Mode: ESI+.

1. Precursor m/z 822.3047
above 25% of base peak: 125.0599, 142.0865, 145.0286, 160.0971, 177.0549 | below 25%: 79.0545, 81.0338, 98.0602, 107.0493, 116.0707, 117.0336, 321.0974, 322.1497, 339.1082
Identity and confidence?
Fragments with one fitting formula: 160.0971 C7H14NO3+, 142.0865 C7H12NO2+, 125.0599 C7H9O2+, 98.0602 C5H8NO+, 79.0545 C6H7+. tR 7.7 min.

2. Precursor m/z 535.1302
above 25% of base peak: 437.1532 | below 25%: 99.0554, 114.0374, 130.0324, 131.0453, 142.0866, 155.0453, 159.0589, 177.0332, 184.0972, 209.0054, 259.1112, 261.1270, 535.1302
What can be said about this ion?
Ion C16H32N4O10PS2+, likely [M+H]+ of C16H31N4O10PS2; structure open. Likely class: Carboxylic acids and derivatives. (p = 0.74). tR 7.7 min.
Peak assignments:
- 99.0554 = C4H7N2O+
- 114.0374 = C5H8NS+
- 130.0324 = C5H8NOS+
- 131.0453 = C4H7N2O3+
- 142.0866 = C7H12NO2+
- 155.0453 = C6H7N2O3+
- 159.0589 = C6H11N2OS+
- 184.0972 = C9H14NO3+
- 437.1532 = C16H29N4O6S2+ (loss of H3PO4)
- 535.1302 = precursor

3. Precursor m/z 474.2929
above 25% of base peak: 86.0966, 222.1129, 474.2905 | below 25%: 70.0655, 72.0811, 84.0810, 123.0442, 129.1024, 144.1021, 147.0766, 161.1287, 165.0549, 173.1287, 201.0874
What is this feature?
Ion C21H40N5O7+, likely [M+H]+ of C21H39N5O7; structure open. (p = 0.87). tR 7.8 min.
Peak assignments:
- 70.0655 = C4H8N+
- 72.0811 = C4H10N+
- 84.0810 = C5H10N+
- 86.0966 = C5H12N+
- 123.0442 = C7H7O2+
- 129.1024 = C6H13N2O+
- 144.1021 = C7H14NO2+
- 147.0766 = C5H11N2O3+
- 161.1287 = C7H17N2O2+
- 165.0549 = C9H9O3+
- 173.1287 = C8H17N2O2+
- 201.0874 = C8H13N2O4+
- 222.1129 = C12H16NO3+
- 474.2905 = precursor

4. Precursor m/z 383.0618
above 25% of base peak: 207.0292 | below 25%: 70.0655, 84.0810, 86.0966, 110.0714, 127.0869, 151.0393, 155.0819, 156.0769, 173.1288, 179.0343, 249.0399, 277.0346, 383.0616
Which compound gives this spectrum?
Mass differences fit C6H8O6 to 207.0292. Fragments with one fitting formula: 173.1288 C8H17N2O2+, 110.0714 C5H8N3+, 86.0966 C5H12N+, 70.0655 C4H8N+. tR 7.8 min.

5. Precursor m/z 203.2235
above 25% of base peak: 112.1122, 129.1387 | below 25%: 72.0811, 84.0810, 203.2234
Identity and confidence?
C10H26N4, seen as [M+H]+; assigned to Spermine, NCCCNCCCCNCCCN. Some main peaks are unassigned, so the spectrum may be mixed. tR 7.8 min.

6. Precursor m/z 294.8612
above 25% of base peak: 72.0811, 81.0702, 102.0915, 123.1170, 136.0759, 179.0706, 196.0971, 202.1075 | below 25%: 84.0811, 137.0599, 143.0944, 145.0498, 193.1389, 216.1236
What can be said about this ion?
Fragments with one fitting formula: 84.0811 C5H10N+, 81.0702 C6H9+, 72.0811 C4H10N+. tR 7.8 min.

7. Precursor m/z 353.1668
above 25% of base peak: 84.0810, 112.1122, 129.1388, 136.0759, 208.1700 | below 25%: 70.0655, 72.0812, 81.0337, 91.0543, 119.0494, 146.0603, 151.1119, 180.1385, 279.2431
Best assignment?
Fragments with one fitting formula: 136.0759 C8H10NO+, 129.1388 C7H17N2+, 112.1122 C7H14N+, 91.0543 C7H7+, 84.0810 C5H10N+, 81.0337 C5H5O+, 72.0812 C4H10N+. tR 7.8 min.

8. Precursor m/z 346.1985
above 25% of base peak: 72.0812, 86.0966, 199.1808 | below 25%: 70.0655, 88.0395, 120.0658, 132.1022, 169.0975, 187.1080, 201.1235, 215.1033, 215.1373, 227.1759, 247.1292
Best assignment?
[M+H]+ of C15H27N3O6; a weak lead is Val-Asp-Ile, CCC(C)C(NC(=O)C(CC(=O)O)NC(=O)C(N)C(C)C)C(=O)O or something close to it. Likely class: Polypeptides. (p = 0.52). tR 7.8 min.
Peak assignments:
- 70.0655 = C4H8N+
- 72.0812 = C4H10N+
- 86.0966 = C5H12N+
- 120.0658 = C4H10NO3+
- 132.1022 = C6H14NO2+
- 169.0975 = C8H13N2O2+
- 187.1080 = C8H15N2O3+
- 199.1808 = C11H23N2O+
- 201.1235 = C9H17N2O3+
- 215.1033 = C9H15N2O4+
- 227.1759 = C12H23N2O2+
- 247.1292 = C10H19N2O5+ (loss of C5H9NO)
Candidates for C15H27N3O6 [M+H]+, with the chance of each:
- Val-Asp-Ile, CCC(C)C(NC(=O)C(CC(=O)O)NC(=O)C(N)C(C)C)C(=O)O (0.14)
- Val-Asp-Leu, CC(C)CC(NC(=O)C(CC(=O)O)NC(=O)C(N)C(C)C)C(=O)O (0.06)
- none of these (0.80)

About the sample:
Species named by the depositors: Solanum lycopersicum
Instrument: Q Exactive
Run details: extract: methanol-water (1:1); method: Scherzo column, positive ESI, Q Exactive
Project: Tomato Endophyte Positive Mode
Keywords: Tomato, Endophyte
